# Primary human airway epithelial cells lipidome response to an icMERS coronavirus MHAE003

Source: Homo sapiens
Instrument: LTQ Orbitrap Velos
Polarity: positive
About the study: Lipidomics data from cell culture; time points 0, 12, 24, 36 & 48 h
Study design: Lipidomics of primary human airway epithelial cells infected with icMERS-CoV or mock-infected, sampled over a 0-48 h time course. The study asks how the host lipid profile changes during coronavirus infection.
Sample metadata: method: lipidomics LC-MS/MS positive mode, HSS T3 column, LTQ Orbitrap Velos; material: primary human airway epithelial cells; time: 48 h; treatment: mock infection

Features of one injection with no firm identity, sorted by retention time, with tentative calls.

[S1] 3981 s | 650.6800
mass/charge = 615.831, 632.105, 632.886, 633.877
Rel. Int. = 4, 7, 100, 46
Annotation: Tentative composition C43H88NO2+. A better scan would help confirm this.

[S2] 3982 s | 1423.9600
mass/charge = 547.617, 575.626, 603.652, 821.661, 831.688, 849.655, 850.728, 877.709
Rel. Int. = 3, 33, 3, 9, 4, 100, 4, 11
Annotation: Tentative composition C77H142NaO17P2+. A better scan would help confirm this. Some main peaks are unassigned, so the spectrum may be mixed.

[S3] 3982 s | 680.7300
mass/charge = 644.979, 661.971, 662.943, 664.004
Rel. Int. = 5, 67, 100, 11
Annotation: Likely inorganic or metal-containing ion. A better scan would help confirm this. (p = 0.78)

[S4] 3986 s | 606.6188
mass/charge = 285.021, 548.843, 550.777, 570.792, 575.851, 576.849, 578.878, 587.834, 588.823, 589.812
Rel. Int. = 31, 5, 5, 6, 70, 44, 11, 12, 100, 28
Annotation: Tentative composition C40H80NO2+. A better scan would help confirm this.

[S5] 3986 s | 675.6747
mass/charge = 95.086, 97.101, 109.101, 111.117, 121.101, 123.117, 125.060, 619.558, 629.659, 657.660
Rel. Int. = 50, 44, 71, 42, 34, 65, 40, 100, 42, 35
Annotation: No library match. No formula scored well. Low-mass fragments fit 123.117 C9H15+, 121.101 C9H13+, 111.117 C8H15+, 109.101 C8H13+, 97.101 C7H13+, 95.086 C7H11+.

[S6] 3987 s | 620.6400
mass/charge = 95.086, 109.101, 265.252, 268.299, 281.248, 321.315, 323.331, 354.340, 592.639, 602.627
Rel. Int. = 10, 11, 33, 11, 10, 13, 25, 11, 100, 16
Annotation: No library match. No formula scored well. Low-mass fragments fit 109.101 C8H13+, 95.086 C7H11+.

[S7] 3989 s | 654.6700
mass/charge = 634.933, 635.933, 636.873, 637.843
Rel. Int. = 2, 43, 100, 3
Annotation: Tentative composition C42H86NO3+. What was isolated is the M+2 isotope of that ion.

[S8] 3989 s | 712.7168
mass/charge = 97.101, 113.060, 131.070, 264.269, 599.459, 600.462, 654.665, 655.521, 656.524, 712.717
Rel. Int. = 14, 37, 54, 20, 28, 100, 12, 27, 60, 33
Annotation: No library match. No formula scored well. Low-mass fragments fit 97.101 C7H13+.
